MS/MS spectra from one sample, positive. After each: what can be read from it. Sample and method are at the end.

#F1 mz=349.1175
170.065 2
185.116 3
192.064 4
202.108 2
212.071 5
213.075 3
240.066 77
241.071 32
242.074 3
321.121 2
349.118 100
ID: Ion C20H17N2O4+, likely [M+H]+ of C20H16N2O4; structure open. A better scan would help confirm this. Elutes at 3.2 min.
Annotated peaks: 212.071 = C13H10NO2+ (loss of C7H7NO2) | 240.066 = C14H10NO3+ (loss of C6H7NO) | 349.118 = C20H17N2O4+ (precursor)
Chance of each structure for C20H16N2O4 [M+H]+: bis(4-aminophenyl) benzene-1,4-dicarboxylate, Nc1ccc(OC(=O)c2ccc(C(=O)Oc3ccc(N)cc3)cc2)cc1, p=28% | not listed, p=72%

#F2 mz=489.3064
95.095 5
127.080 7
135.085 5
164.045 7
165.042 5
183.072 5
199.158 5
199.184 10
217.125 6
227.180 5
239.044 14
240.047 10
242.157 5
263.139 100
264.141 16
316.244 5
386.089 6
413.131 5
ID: Ion C26H41N4O5+, likely [M+H]+ of C26H40N4O5; structure open. Likely class: Polypeptides. A better scan would help confirm this. Elutes at 3.7 min.
Annotated peaks: 165.042 = C6H5N4O2+ | 217.125 = C14H17O2+ | 227.180 = C17H23+ | 263.139 = C14H19N2O3+
Chance of each structure for C26H40N4O5 [M+H]+: CCC(C)C(NC(=O)C(N)CC(C)C)C(=O)N1CCCC1C(=O)NC(Cc1ccccc1)C(=O)O (in silico), p=5% | CCC(C)C(N)C(=O)NC(C(=O)N1CCCC1C(=O)NC(Cc1ccccc1)C(=O)O)C(C)CC (in silico), p=4% | CC(C)CC(N)C(=O)NC(CC(C)C)C(=O)N1CCCC1C(=O)NC(Cc1ccccc1)C(=O)O (in silico), p=3% | CCC(C)C(N)C(=O)NC(CC(C)C)C(=O)N1CCCC1C(=O)NC(Cc1ccccc1)C(=O)O (in silico), p=3% | not listed, p=85%

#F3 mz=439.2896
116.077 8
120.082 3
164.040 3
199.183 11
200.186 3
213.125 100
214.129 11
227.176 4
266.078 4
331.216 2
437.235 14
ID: Tentatively CCC(C)C(N)C(=O)NC(CC(C)C)C(=O)N1CCCC1C(=O)N1CCCC1C(=O)O or a related isomer (C22H38N4O5, [M+H]+). Likely class: Polypeptides. Elutes at 2.8 min.
Annotated peaks: 199.183 = C11H23N2O+ | 213.125 = C10H17N2O3+
Chance of each structure for C22H38N4O5 [M+H]+: CCC(C)C(N)C(=O)NC(CC(C)C)C(=O)N1CCCC1C(=O)N1CCCC1C(=O)O, p=15% | CCC(C)C(NC(=O)C(N)CC(C)C)C(=O)N1CCCC1C(=O)N1CCCC1C(=O)O (in silico), p=6% | CC(C)CC(N)C(=O)NC(CC(C)C)C(=O)N1CCCC1C(=O)N1CCCC1C(=O)O (in silico), p=5% | CCC(C)C(N)C(=O)NC(C(=O)N1CCCC1C(=O)N1CCCC1C(=O)O)C(C)CC (in silico), p=4% | not listed, p=70%

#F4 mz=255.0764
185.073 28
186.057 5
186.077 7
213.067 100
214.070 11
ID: [M+H]+ of C14H10N2O3; best candidate, uncertain: N-Acetylquestiomycin A, CC(=O)Nc1cc2nc3ccccc3oc-2cc1=O. Likely class: Benzoxazines. Elutes at 4.2 min.
Annotated peaks: 185.073 = C11H9N2O+ (loss of C3H2O2) | 186.057 = C11H8NO2+ (loss of C3H3NO) | 213.067 = C12H9N2O2+ (loss of C2H2O)
Chance of each structure for C14H10N2O3 [M+H]+: N-Acetylquestiomycin A, CC(=O)Nc1cc2nc3ccccc3oc-2cc1=O, p=51% | not listed, p=49%

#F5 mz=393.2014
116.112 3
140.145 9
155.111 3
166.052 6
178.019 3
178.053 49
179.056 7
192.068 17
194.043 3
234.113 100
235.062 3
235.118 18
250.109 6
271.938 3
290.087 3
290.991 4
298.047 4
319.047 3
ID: Best ion formula, uncertain: C20H29N2O6+. Elutes at 4.0 min.
Annotated peaks: 140.145 = C9H18N+ | 192.068 = C10H10NO3+ | 234.113 = C13H16NO3+ (loss of C7H13NO3) | 250.109 = C13H16NO4+ (loss of C7H13NO2)

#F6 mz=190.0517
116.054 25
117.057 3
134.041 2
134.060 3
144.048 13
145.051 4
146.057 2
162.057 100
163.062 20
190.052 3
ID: Composition C7H12NO3S+; not identified further. A better scan would help confirm this. Elutes at 1.2 min.

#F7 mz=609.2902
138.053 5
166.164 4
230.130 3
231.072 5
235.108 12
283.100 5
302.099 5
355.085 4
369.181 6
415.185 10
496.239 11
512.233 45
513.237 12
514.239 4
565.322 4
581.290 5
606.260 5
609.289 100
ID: Best ion formula, uncertain: C30H42N4NaO8+. Elutes at 4.0 min.
Annotated peaks: 138.053 = C5H9NNaO2+ | 230.130 = C13H16N3O+ | 355.085 = C19H15O7+ | 496.239 = C28H34NO7+ (loss of C2H8N3NaO) | 512.233 = C28H34NO8+ (loss of C2H8N3Na) | 609.289 = C30H42N4NaO8+ (precursor)

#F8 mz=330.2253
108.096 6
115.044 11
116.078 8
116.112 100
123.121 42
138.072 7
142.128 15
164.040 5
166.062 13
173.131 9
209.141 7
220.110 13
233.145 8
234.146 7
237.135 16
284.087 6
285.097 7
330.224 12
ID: Best ion formula, uncertain: C17H32NO5+. A better scan would help confirm this. Some main peaks are unassigned, so the spectrum may be mixed. Elutes at 2.8 min.

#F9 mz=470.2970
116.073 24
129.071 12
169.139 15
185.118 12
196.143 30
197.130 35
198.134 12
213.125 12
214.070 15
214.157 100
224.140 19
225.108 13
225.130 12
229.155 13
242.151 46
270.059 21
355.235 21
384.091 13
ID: Best ion formula, uncertain: C22H40N5O6+. Elutes at 3.2 min.
Annotated peaks: 129.071 = C10H9+ | 185.118 = C10H17O3+ | 196.143 = C5H18N5O3+ | 197.130 = C10H17N2O2+ | 213.125 = C10H17N2O3+ | 214.157 = C10H20N3O2+ | 224.140 = C11H18N3O2+ | 225.130 = C16H17O+ | 242.151 = C11H20N3O3+ | 355.235 = C17H31N4O4+ (loss of C5H9NO2)
Chance of each structure for C22H39N5O6 [M+H]+: Gln-Leu-Leu-Pro, CC(C)CC(NC(=O)C(N)CCC(N)=O)C(=O)NC(CC(C)C)C(=O)N1CCCC1C(=O)O, p=22% | not listed, p=78%

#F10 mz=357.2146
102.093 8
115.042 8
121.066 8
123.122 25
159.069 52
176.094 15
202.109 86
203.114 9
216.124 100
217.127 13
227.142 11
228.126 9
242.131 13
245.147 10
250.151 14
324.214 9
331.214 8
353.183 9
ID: Probably not a sample metabolite as such: magnesium adduct ion, MgC17H34N2O2Cl+. Elutes at 3.4 min.

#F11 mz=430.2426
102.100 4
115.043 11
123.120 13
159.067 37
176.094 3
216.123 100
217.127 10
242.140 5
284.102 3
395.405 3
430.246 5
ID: Likely COC(=O)CCC(=O)OCCN1C(C)(C)CC(OC(=O)CCC(=O)OC)CC1(C)C (C21H35NO8, [M+H]+). Likely class: Carboxylic acids and derivatives. Elutes at 3.3 min.
Annotated peaks: 159.067 = C7H11O4+ (piece *CCOC(=O)CCC(=O)OC) | 216.123 = C10H18NO4+ | 242.140 = C12H20NO4+ (loss of C9H16O4) | 430.246 = C21H36NO8+ (precursor)
Chance of each structure for C21H35NO8 [M+H]+: COC(=O)CCC(=O)OCCN1C(C)(C)CC(OC(=O)CCC(=O)OC)CC1(C)C, p=76% | not listed, p=24%

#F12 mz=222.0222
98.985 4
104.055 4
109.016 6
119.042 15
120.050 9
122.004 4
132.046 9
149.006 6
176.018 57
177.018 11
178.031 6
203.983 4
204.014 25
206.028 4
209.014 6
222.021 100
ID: Losses from the precursor: H2O to 204.014, CH2O2 to 176.018. Candidate ion formulas, none certain: C10H8NO3S+, score 0.89. The first would be C10H7NO3S as [M+H]+. Assuming C10H8NO3S+: assigned ions: 204.014 C10H6NO2S+, 176.018 C9H6NOS+, 149.006 C8H5OS+, 132.046 C8H6NO+. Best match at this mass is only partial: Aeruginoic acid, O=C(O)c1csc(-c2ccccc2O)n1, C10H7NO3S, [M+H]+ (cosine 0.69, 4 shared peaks). Elutes at 4.0 min.

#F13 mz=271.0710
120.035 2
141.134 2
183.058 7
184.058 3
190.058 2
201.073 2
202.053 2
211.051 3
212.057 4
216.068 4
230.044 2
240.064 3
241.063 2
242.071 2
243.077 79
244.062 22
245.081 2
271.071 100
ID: Ion C14H11N2O4+, likely [M+H]+ of C14H10N2O4; structure open. Elutes at 4.2 min.
Annotated peaks: 216.068 = C12H10NO3+ (loss of C2HNO) | 243.077 = C13H11N2O3+ (loss of CO) | 244.062 = C13H10NO4+ (loss of HCN) | 271.071 = C14H11N2O4+ (precursor)
Chance of each structure for C14H10N2O4 [M+H]+: methyl 8-amino-7-oxophenoxazine-2-carboxylate, COC(=O)c1ccc2oc3cc(=O)c(N)cc-3nc2c1, p=40% | O=CNc1cc2nc3cc(CO)ccc3oc-2cc1=O (in silico), p=4% | not listed, p=56%

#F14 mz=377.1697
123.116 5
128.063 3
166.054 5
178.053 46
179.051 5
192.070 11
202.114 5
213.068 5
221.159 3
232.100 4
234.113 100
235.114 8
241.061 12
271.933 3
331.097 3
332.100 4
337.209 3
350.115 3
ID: Ion C19H25N2O6+, likely [M+H]+ of C19H24N2O6; structure open. Elutes at 3.5 min.
Annotated peaks: 179.051 = C13H7O+ (loss of C6H18N2O5) | 213.068 = C12H9N2O2+ (loss of C7H16O4) | 234.113 = C13H16NO3+ (loss of C6H9NO3)
Chance of each structure for C19H24N2O6 [M+H]+: CC(C)CC(C(=O)N1CCCC1C(=O)O)N1Cc2c(O)cc(O)cc2C1=O (in silico), p=18% | not listed, p=82%

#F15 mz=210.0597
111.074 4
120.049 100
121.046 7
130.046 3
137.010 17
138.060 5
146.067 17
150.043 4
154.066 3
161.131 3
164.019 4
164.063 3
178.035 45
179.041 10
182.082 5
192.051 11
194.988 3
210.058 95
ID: Losses from the precursor: H2O to 192.051, CH4O to 178.035. No confident formula. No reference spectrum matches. Elutes at 3.7 min.

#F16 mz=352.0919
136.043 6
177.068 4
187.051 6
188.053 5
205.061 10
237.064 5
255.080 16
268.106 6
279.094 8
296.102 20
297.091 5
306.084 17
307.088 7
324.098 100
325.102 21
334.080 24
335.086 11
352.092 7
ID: Losses from the precursor: CO to 324.098. Candidate ion formulas, none certain: C19H12F2N3O2+, score 0.71. The first would be C19H11F2N3O2 as [M+H]+. Assuming C19H12F2N3O2+: fragment formulas: 334.080 C19H10F2N3O+, 324.098 C18H12F2N3O+, 306.084 C18H10F2N3+, 296.102 C17H12F2N3+, 279.094 C17H12FN2O+, 187.051 C10H7N2O2+, 177.068 C9H9N2O2+. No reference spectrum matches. Elutes at 2.9 min.

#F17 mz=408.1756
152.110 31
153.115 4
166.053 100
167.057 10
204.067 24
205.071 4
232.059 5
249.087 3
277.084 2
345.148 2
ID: Best ion formula, uncertain: C19H26N3O7+. Elutes at 3.1 min.
Annotated peaks: 204.067 = C11H10NO3+

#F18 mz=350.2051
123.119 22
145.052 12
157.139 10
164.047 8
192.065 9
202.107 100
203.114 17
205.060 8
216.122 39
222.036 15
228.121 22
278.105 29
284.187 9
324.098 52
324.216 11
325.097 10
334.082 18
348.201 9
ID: Best ion formula, uncertain: C18H28N3O4+. A better scan would help confirm this. Elutes at 3.1 min.

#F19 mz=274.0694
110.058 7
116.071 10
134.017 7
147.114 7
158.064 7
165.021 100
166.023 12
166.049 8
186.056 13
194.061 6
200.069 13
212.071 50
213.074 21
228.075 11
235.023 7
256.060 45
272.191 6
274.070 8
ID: Ion C14H12NO5+, likely [M+H]+ of C14H11NO5; structure open. Elutes at 2.2 min.
Annotated peaks: 166.049 = C8H8NO3+ (loss of C6H4O2) | 186.056 = C11H8NO2+ (loss of C3H4O3) | 194.061 = C13H8NO+ (loss of CH4O4) | 212.071 = C13H10NO2+ (loss of CH2O3) | 256.060 = C14H10NO4+ (loss of H2O) | 274.070 = C14H12NO5+ (precursor)

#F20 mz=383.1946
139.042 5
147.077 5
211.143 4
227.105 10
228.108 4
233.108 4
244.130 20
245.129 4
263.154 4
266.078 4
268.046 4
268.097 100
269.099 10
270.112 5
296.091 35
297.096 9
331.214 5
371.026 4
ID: Ion C22H27N2O4+, likely [M+H]+ of C22H26N2O4; structure open. A better scan would help confirm this. Elutes at 4.1 min.
Annotated peaks: 147.077 = C5H11N2O3+ | 227.105 = C10H15N2O4+ (loss of C12H12) | 233.108 = C16H13N2+ (loss of C6H14O4) | 245.129 = C14H17N2O2+ (loss of C8H10O2) | 268.097 = C16H14NO3+ (loss of C6H13NO) | 270.112 = C16H16NO3+ (loss of C6H11NO)

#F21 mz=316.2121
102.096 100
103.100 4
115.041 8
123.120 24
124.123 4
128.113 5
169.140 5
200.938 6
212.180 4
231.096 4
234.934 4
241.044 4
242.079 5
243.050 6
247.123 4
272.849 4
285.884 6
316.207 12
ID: Best ion formula, uncertain: C16H30NO5+. A better scan would help confirm this. Some main peaks are unassigned, so the spectrum may be mixed. Elutes at 2.3 min.

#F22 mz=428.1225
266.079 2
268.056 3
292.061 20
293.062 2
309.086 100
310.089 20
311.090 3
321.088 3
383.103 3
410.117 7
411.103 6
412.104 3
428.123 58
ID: Best ion formula, uncertain: C24H18N3O5+. Elutes at 3.6 min.
Annotated peaks: 292.061 = C17H10NO4+ (loss of C7H8N2O) | 309.086 = C17H13N2O4+ (loss of C7H5NO) | 410.117 = C24H16N3O4+ (loss of H2O) | 428.123 = C24H18N3O5+ (precursor)

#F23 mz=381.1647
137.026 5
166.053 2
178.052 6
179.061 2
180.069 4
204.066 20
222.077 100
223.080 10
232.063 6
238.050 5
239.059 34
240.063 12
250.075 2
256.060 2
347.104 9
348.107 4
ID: Ion C18H25N2O7+, likely [M+H]+ of C18H24N2O7; structure open. Likely class: Carboxylic acids and derivatives. Elutes at 3.2 min.
Annotated peaks: 178.052 = C9H8NO3+ | 204.066 = C11H10NO3+ (loss of C7H15NO4) | 222.077 = C11H12NO4+ (loss of C7H13NO3) | 232.063 = C12H10NO4+ (loss of C6H15NO3)

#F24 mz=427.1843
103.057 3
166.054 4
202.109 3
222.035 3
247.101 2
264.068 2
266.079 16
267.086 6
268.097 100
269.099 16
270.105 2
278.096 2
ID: Best ion formula, uncertain: C23H27N2O6+. Elutes at 4.0 min.
Annotated peaks: 267.086 = C13H15O6+ (loss of C10H12N2) | 268.097 = C16H14NO3+ (loss of C7H13NO3)

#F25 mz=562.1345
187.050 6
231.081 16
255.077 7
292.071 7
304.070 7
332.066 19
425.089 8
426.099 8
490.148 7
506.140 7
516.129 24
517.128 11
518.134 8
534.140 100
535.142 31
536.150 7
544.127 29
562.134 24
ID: Losses from the precursor: H2O to 544.127, CO to 534.140, CH2O2 to 516.129. No confident formula. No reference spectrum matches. Elutes at 3.8 min.

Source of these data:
Source: Trachymyrmex septentrionalis
Acquired on: impact
Extract: dichloromethane-methanol 2:1
Treatment: control (PBS)
Project: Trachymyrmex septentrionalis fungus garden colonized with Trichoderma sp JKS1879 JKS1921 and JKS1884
